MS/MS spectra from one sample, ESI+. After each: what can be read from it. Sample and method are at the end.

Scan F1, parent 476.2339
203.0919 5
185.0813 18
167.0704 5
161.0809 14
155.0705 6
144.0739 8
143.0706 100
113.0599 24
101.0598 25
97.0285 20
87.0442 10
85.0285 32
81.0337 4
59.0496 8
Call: Ion C18H38NO13+, likely [M+NH4]+ of C18H34O13; structure open. Confidence 0.81. RT 29 s.
Peaks:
- 59.0496 C3H7O+
- 81.0337 C5H5O+
- 85.0285 C4H5O2+
- 87.0442 C4H7O2+
- 97.0285 C5H5O2+
- 101.0598 C5H9O2+
- 113.0599 C6H9O2+
- 143.0706 C7H11O3+
- 155.0705 C8H11O3+
- 161.0809 C7H13O4+
- 167.0704 C9H11O3+
- 185.0813 C9H13O4+
- 203.0919 C9H15O5+

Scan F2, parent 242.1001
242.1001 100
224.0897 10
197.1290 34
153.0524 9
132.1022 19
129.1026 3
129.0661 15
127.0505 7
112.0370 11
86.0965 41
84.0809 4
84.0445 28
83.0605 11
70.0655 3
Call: Tentatively pantothenic acid, CC(C)(CO)C(O)C(=O)NCCC(=O)O (C9H17NO5, [M+Na]+). Confidence 0.60. RT 35 s.
Peaks:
- 70.0655 C4H8N+
- 84.0445 C4H6NO+
- 84.0809 C5H10N+
- 86.0965 C5H12N+
- 112.0370 C3H7NNaO2+
- 132.1022 C6H14NO2+
- 153.0524 C6H10NaO3+ (C3H7NO2 lost)
- 224.0897 C9H15NNaO4+ (H2O lost)
- 242.1001 C9H17NNaO5+ (precursor)
Candidates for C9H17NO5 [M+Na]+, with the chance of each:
- pantothenic acid, CC(C)(CO)C(O)C(=O)NCCC(=O)O 60%
- not listed 40%

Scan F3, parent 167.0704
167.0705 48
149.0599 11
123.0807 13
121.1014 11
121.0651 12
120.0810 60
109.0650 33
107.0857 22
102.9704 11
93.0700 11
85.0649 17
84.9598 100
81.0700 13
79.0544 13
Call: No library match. No formula scored well. Precursor loses CO2 to 123.0807, CH2O2 to 121.0651, C2H2O3 to 93.0700, C3H2O3 to 81.0700. Low-mass fragments fit 123.0807 C8H11O+, 121.0651 C8H9O+, 109.0650 C7H9O+, 107.0857 C8H11+, 93.0700 C7H9+, 85.0649 C5H9O+, 81.0700 C6H9+, 79.0544 C6H7+. RT 43 s.

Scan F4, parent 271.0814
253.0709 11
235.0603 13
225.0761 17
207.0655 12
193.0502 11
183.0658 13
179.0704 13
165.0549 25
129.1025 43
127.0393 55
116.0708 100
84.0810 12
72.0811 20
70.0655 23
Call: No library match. No formula scored well. Precursor loses H2O to 253.0709, 2 H2O to 235.0603, CH2O2 to 225.0761, CH2O2 + H2O to 207.0655. Low-mass fragments fit 127.0393 C6H7O3+, 116.0708 C5H10NO2+, 84.0810 C5H10N+, 70.0655 C4H8N+. Often a marker: 70.0655 (proline immonium); isomers are possible. RT 37 s.

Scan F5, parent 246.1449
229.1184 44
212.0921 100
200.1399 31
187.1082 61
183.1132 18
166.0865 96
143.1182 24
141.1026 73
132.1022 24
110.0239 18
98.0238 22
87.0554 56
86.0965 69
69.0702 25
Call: Ion C10H20N3O4+, likely [M+H]+ of C10H19N3O4; structure open. Class: Carboxylic acids and derivatives. Confidence 0.98. RT 32 s.
Peaks:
- 69.0702 C5H9+
- 86.0965 C5H12N+
- 87.0554 C3H7N2O+
- 98.0238 C4H4NO2+
- 110.0239 C5H4NO2+
- 132.1022 C6H14NO2+
- 141.1026 C7H13N2O+
- 143.1182 C7H15N2O+
- 166.0865 C9H12NO2+ (CH8N2O2 lost)
- 183.1132 C9H15N2O2+ (CH5NO2 lost)
- 187.1082 C8H15N2O3+ (C2H5NO lost)
- 200.1399 C9H18N3O2+ (CH2O2 lost)
- 229.1184 C10H17N2O4+ (NH3 lost)
Candidates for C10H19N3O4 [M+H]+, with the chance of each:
- Asparaginyl-Isoleucine, CCC(C)C(NC(=O)C(N)CC(N)=O)C(=O)O 18%
- Asn-Leu, CC(C)CC(NC(=O)C(N)CC(N)=O)C(=O)O 4%
- not listed 78%

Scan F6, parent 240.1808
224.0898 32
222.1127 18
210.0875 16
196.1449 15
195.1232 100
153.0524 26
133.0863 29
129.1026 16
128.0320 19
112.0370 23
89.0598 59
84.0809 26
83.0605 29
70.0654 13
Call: Composition C10H26NO5+; not identified further. A better scan would help confirm this. RT 34 s.

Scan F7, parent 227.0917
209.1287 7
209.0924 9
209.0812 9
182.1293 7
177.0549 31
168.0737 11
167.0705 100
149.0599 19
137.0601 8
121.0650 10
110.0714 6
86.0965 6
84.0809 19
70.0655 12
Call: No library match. No formula scored well. Precursor loses C2H4O2 to 167.0705. Low-mass fragments fit 137.0601 C8H9O2+, 121.0650 C8H9O+, 110.0714 C5H8N3+, 84.0809 C5H10N+, 70.0655 C4H8N+. Often a marker: 84.0809 (lysine or pipecolate immonium); isomers are possible. RT 27 s.

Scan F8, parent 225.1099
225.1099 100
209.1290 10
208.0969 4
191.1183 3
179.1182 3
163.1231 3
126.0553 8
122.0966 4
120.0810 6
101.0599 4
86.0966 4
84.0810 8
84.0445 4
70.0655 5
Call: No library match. No formula scored well. Low-mass fragments fit 122.0966 C8H12N+, 120.0810 C8H10N+, 101.0599 C5H9O2+, 86.0966 C5H12N+, 84.0810 C5H10N+, 70.0655 C4H8N+. Often a marker: 120.0810 (phenylalanine immonium), 86.0966 (leucine or isoleucine immonium), 84.0810 (lysine or pipecolate immonium); isomers are possible. RT 44 s.

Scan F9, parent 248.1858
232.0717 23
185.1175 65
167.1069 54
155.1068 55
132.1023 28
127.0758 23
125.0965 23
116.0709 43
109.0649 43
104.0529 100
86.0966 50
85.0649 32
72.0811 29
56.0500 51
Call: Best ion formula, uncertain: C12H26NO4+. Confidence 0.88. RT 43 s.
Peaks:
- 56.0500 C3H6N+
- 72.0811 C4H10N+
- 85.0649 C5H9O+
- 86.0966 C5H12N+
- 109.0649 C7H9O+
- 116.0709 C5H10NO2+
- 125.0965 C8H13O+
- 127.0758 C7H11O2+
- 132.1023 C6H14NO2+
- 155.1068 C9H15O2+ (C3H11NO2 lost)
- 167.1069 C10H15O2+ (C2H11NO2 lost)
- 185.1175 C10H17O3+ (C2H9NO lost)

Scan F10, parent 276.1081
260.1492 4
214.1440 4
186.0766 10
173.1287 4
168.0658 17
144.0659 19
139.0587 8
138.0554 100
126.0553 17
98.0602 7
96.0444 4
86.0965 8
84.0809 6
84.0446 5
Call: Likely N-Acetylmuramic Acid, CC(=O)NC1C(O)OC(CO)C(O)C1OC(C)C(=O)O (C11H19NO8, [M+H-H2O]+). Class: Organooxygen compounds. Confidence 0.75. RT 33 s.
Peaks:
- 84.0446 C4H6NO+
- 84.0809 C5H10N+
- 86.0965 C5H12N+
- 96.0444 C5H6NO+
- 98.0602 C5H8NO+
- 126.0553 C6H8NO2+
- 138.0554 C7H8NO2+
- 144.0659 C6H10NO3+
- 168.0658 C8H10NO3+
- 186.0766 C8H12NO4+ (C3H6O3 lost)
Candidates, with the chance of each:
- N-Acetylmuramic Acid, CC(=O)NC1C(O)OC(CO)C(O)C1OC(C)C(=O)O as [M+H-H2O]+ 75%
- CC(O)=NC1C2OCC(O2)C(O)C1OC(C)C(=O)O as [M+H]+ 13%
- not listed 12%

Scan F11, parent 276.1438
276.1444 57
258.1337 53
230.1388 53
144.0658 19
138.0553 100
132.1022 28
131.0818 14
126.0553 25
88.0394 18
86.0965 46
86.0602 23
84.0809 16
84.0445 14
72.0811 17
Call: Composition C12H22NO6+; not identified further. A better scan would help confirm this. Confidence 0.91. RT 23 s.
Peaks:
- 72.0811 C4H10N+
- 84.0445 C4H6NO+
- 84.0809 C5H10N+
- 86.0602 C4H8NO+
- 86.0965 C5H12N+
- 88.0394 C3H6NO2+
- 126.0553 C6H8NO2+
- 132.1022 C6H14NO2+
- 138.0553 C7H8NO2+
- 144.0658 C6H10NO3+
- 230.1388 C11H20NO4+ (CH2O2 lost)
- 258.1337 C12H20NO5+ (H2O lost)
- 276.1444 C12H22NO6+ (precursor)

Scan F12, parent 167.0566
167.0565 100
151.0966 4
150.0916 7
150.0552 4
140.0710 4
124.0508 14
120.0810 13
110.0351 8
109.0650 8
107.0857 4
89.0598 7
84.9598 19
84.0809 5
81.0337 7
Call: Composition C6H7N4O2+; not identified further. A better scan would help confirm this. RT 28 s.

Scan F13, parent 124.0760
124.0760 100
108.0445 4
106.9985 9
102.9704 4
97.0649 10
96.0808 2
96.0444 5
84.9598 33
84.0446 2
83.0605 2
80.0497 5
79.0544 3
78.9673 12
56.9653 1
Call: Composition C7H10NO+; not identified further. A better scan would help confirm this. RT 24 s.

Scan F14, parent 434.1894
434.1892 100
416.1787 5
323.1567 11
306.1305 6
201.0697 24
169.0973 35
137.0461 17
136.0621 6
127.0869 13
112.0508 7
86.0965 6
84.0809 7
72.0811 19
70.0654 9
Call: Ion C17H32N5O4S2+, likely [M+H]+ of C17H31N5O4S2; structure open. A better scan would help confirm this. Confidence 0.81. RT 24 s.
Peaks:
- 70.0654 C4H8N+
- 72.0811 C4H10N+
- 84.0809 C5H10N+
- 86.0965 C5H12N+
- 112.0508 C4H6N3O+
- 127.0869 C6H11N2O+
- 136.0621 C5H6N5+
- 169.0973 C8H13N2O2+
- 306.1305 C12H24N3O2S2+
- 323.1567 C12H27N4O2S2+
- 416.1787 C17H30N5O3S2+ (H2O lost)
- 434.1892 C17H32N5O4S2+ (precursor)

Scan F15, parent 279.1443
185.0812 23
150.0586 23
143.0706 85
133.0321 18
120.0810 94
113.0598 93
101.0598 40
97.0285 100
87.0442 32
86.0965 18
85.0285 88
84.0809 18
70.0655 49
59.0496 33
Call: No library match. No formula scored well. Low-mass fragments fit 143.0706 C7H11O3+, 120.0810 C8H10N+, 113.0598 C6H9O2+, 101.0598 C5H9O2+, 87.0442 C4H7O2+, 86.0965 C5H12N+, 85.0285 C4H5O2+, 84.0809 C5H10N+, 70.0655 C4H8N+, 59.0496 C3H7O+. Often a marker: 120.0810 (phenylalanine immonium), 86.0965 (leucine or isoleucine immonium), 84.0809 (lysine or pipecolate immonium); isomers are possible. RT 30 s.

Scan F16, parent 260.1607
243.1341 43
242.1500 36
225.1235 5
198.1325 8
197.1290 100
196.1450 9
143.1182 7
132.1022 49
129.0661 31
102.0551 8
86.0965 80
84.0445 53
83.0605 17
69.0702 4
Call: [M+H]+ of C11H21N3O4; a weak lead is Gln-Leu, CC(C)CC(NC(=O)C(N)CCC(N)=O)C(=O)O or something close to it. Class: Carboxylic acids and derivatives. Confidence 0.53. RT 34 s.
Peaks:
- 69.0702 C5H9+
- 83.0605 C4H7N2+
- 84.0445 C4H6NO+
- 86.0965 C5H12N+
- 102.0551 C4H8NO2+
- 129.0661 C5H9N2O2+
- 132.1022 C6H14NO2+
- 143.1182 C7H15N2O+
- 196.1450 C10H18N3O+ (CH2O2 + H2O lost)
- 197.1290 C10H17N2O2+ (CH5NO2 lost)
- 225.1235 C11H17N2O3+ (H2O + NH3 lost)
- 242.1500 C11H20N3O3+ (H2O lost)
- 243.1341 C11H19N2O4+ (NH3 lost)
Candidates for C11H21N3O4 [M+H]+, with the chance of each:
- Gln-Leu, CC(C)CC(NC(=O)C(N)CCC(N)=O)C(=O)O 53%
- Gln-Ile, CCC(C)C(NC(=O)C(N)CCC(N)=O)C(=O)O 5%
- not listed 42%

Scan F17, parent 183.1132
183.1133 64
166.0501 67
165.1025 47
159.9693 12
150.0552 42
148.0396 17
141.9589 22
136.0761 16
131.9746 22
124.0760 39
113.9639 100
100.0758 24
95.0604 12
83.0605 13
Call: Best ion formula, uncertain: C9H15N2O2+. Another ion of the same compound would help confirm this. RT 27 s.

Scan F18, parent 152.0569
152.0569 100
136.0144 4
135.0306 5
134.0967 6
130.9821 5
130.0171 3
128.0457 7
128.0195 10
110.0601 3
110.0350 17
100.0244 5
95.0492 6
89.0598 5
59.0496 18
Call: Composition C5H6N5O+; not identified further. RT 28 s.

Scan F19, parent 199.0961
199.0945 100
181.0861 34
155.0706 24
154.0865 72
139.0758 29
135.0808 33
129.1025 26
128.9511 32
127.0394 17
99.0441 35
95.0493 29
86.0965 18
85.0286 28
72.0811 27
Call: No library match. No formula scored well. Precursor loses H2O to 181.0861, C2H4O2 to 139.0758, CH2O2 + H2O to 135.0808. Low-mass fragments fit 155.0706 C8H11O3+, 154.0865 C8H12NO2+, 139.0758 C8H11O2+, 135.0808 C9H11O+, 129.1025 C6H13N2O+, 127.0394 C6H7O3+, 99.0441 C5H7O2+, 95.0493 C6H7O+, 85.0286 C4H5O2+. RT 40 s.

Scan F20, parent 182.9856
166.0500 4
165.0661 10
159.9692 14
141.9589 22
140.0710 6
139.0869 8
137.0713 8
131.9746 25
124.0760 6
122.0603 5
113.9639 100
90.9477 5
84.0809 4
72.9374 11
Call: Likely inorganic or metal-containing ion. Confidence 0.80. RT 35 s.

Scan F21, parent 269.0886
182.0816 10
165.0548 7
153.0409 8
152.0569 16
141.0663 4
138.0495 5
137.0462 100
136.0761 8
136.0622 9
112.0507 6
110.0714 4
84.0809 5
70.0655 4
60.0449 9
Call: Tentatively Inosine, O=c1nc[nH]c2c1ncn2C1OC(CO)C(O)C1O (C10H12N4O5, [M+H]+). Confidence 0.67. RT 25 s.
Peaks:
- 60.0449 C2H6NO+
- 84.0809 C5H10N+
- 112.0507 C4H6N3O+
- 136.0761 C8H10NO+
- 137.0462 C5H5N4O+
- 153.0409 C5H5N4O2+
- 182.0816 C9H12NO3+ (CHN3O2 lost)
Candidates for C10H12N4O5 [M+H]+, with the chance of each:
- Inosine, O=c1nc[nH]c2c1ncn2C1OC(CO)C(O)C1O 67%
- Allopurinol riboside, OCC1OC(n2ncc3c(O)ncnc32)C(O)C1O 4%
- not listed 29%

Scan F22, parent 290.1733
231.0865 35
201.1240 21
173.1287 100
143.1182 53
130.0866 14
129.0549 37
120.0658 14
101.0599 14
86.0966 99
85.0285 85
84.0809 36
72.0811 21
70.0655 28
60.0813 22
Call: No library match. No formula scored well. Low-mass fragments fit 173.1287 C8H17N2O2+, 143.1182 C7H15N2O+, 130.0866 C6H12NO2+, 129.0549 C6H9O3+, 120.0658 C4H10NO3+, 101.0599 C5H9O2+, 86.0966 C5H12N+, 85.0285 C4H5O2+, 84.0809 C5H10N+, 72.0811 C4H10N+, 70.0655 C4H8N+, 60.0813 C3H10N+. Often a marker: 86.0966 (leucine or isoleucine immonium), 85.0285 (the acylcarnitine marker), 84.0809 (lysine or pipecolate immonium); isomers are possible. RT 36 s.

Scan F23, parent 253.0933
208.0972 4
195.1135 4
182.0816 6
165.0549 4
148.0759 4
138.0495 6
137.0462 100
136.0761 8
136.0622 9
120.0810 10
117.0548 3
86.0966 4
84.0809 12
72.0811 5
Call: Likely Deoxyinosine, O=c1[nH]cnc2c1ncn2C1CC(O)C(CO)O1 or a close isomer (C10H12N4O4, [M+H]+). Class: Purine nucleosides. Confidence 0.72. RT 25 s.
Peaks:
- 72.0811 C4H10N+
- 84.0809 C5H10N+
- 120.0810 C8H10N+
- 136.0761 C8H10NO+
- 137.0462 C5H5N4O+
- 182.0816 C9H12NO3+ (CHN3O lost)
Candidates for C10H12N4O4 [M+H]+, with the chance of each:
- Deoxyinosine, O=c1[nH]cnc2c1ncn2C1CC(O)C(CO)O1 36%
- not listed 64%

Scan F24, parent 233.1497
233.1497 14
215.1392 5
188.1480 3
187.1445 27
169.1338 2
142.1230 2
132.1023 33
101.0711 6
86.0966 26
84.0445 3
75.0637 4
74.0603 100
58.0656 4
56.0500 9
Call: Ion C10H21N2O4+, likely [M+H]+ of C10H20N2O4; structure open. Class: Carboxylic acids and derivatives. Confidence 0.99. RT 32 s.
Peaks:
- 56.0500 C3H6N+
- 74.0603 C3H8NO+
- 86.0966 C5H12N+
- 101.0711 C4H9N2O+
- 132.1023 C6H14NO2+
- 187.1445 C9H19N2O2+ (CH2O2 lost)
- 215.1392 C10H19N2O3+ (H2O lost)
- 233.1497 C10H21N2O4+ (precursor)
Candidates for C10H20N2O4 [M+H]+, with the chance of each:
- Threonylleucine, CC(C)CC(NC(=O)C(N)C(C)O)C(=O)O 30%
- Thr-Ile, CCC(C)C(NC(=O)C(N)C(C)O)C(=O)O 10%
- not listed 60%

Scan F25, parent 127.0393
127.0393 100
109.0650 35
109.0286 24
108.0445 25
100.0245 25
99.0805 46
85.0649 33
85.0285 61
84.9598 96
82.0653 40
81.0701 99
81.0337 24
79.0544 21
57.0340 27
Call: Best ion formula, uncertain: C6H7O3+. Much of the strong signal is not assigned to this ion. RT 43 s.

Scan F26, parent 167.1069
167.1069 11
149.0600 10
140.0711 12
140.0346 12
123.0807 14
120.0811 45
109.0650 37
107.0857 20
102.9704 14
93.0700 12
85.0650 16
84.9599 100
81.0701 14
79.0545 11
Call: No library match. No formula scored well. Precursor loses C2H4O2 to 107.0857. Low-mass fragments fit 123.0807 C8H11O+, 120.0811 C8H10N+, 109.0650 C7H9O+, 107.0857 C8H11+, 93.0700 C7H9+, 85.0650 C5H9O+, 81.0701 C6H9+, 79.0545 C6H7+. Often a marker: 120.0811 (phenylalanine immonium); isomers are possible. RT 44 s.

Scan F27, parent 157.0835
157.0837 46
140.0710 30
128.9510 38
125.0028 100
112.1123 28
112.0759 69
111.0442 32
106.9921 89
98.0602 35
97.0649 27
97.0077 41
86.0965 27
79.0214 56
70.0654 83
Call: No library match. No formula scored well. Low-mass fragments fit 112.0759 C6H10NO+, 111.0442 C6H7O2+, 98.0602 C5H8NO+. RT 35 s.

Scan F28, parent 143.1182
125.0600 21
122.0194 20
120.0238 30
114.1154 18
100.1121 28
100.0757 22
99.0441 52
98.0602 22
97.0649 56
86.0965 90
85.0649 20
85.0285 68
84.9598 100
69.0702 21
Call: Ion C7H15N2O+, likely [M+H]+ of C7H14N2O; structure open. Confidence 0.78. RT 35 s.
Peaks:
- 69.0702 C5H9+ (C2H6N2O lost)
- 85.0649 C5H9O+ (C2H6N2 lost)
- 86.0965 C5H12N+ (C2H3NO lost)
- 97.0649 C6H9O+ (CH6N2 lost)
- 98.0602 C5H8NO+ (C2H7N lost)
- 100.0757 C5H10NO+ (C2H5N lost)
- 100.1121 C6H14N+ (HNCO lost)

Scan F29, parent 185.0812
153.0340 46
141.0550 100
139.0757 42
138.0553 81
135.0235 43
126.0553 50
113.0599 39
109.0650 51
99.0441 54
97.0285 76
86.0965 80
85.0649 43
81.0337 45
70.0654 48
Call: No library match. No formula scored well. Precursor loses CH2O2 to 139.0757. Low-mass fragments fit 141.0550 C7H9O3+, 139.0757 C8H11O2+, 138.0553 C7H8NO2+, 126.0553 C6H8NO2+, 113.0599 C6H9O2+, 109.0650 C7H9O+, 99.0441 C5H7O2+, 97.0285 C5H5O2+, 85.0649 C5H9O+, 81.0337 C5H5O+. RT 30 s.

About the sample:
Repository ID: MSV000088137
